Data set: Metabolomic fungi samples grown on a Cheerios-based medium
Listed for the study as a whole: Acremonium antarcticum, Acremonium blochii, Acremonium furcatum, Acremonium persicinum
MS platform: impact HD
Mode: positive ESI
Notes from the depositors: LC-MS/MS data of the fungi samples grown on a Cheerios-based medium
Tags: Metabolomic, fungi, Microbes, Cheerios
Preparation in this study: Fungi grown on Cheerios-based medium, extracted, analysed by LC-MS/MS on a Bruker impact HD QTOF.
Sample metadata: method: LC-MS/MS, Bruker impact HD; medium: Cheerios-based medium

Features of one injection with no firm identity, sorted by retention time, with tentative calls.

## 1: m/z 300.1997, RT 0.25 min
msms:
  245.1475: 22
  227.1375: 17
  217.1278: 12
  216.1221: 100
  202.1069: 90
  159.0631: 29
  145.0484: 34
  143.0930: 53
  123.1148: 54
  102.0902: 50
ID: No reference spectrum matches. Formula: undetermined.

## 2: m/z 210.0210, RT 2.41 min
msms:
  210.0223: 6  # C9H8NO3S+ precursor
  193.0109: 3
  192.0101: 13  # C9H6NO2S+ (H2O lost)
  184.9670: 4
  174.9845: 4
  165.0178: 17
  164.0145: 100  # C8H6NOS+ (CH2O2 lost)
  138.9641: 4
  137.0242: 3
  136.0197: 24  # C7H6NS+ (C2H2O3 lost)
ID: Ion formula probably C9H8NO3S+. This spectrum alone may not be enough to confirm it.
Ranked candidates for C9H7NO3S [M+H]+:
2-(2-oxo-1,3-benzothiazol-3-yl)acetic acid, O=C(O)Cn1c(=O)sc2ccccc21: 11%
2-(2-thiophen-2-yl-1,3-oxazol-4-yl)acetic acid, O=C(O)Cc1coc(-c2cccs2)n1: 6%
something else: 83%

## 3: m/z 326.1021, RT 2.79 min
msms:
  326.1014: 100  # C18H16NO5+ precursor
  308.0910: 7  # C18H14NO4+ (H2O lost)
  296.0927: 2
  282.1115: 2  # C17H16NO3+ (CO2 lost)
  280.0939: 4  # C17H14NO3+ (CH2O2 lost)
  279.0868: 2  # C17H13NO3+•
  262.0851: 11  # C17H12NO2+ (CH2O2 + H2O lost)
  252.0986: 2  # C16H14NO2+ (C2H2O3 lost)
  234.0921: 5
  189.0525: 2  # C11H9O3+ (C7H7NO2 lost)
ID: C18H16NO5+; most likely C18H15NO5 as [M+H]+. No structure assigned.
